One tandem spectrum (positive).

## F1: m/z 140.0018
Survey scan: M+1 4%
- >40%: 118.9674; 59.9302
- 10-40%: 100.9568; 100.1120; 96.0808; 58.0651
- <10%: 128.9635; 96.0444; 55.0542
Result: Reads as inorganic or metal-containing ion. This scan alone may not settle the call. (p = 0.78). Eluted at 9.5 min. Collision energy 35.

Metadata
Organism or sample type: Homo sapiens
Instrument: Thermo Orbitrap Fusion Lumos Tribrid
Run details: method: HILIC positive mode; material: pre-infusion CD19 CAR-T cells; clinical group: leukemia; sample source: CAR-T cells; outcome: Short term responders
Data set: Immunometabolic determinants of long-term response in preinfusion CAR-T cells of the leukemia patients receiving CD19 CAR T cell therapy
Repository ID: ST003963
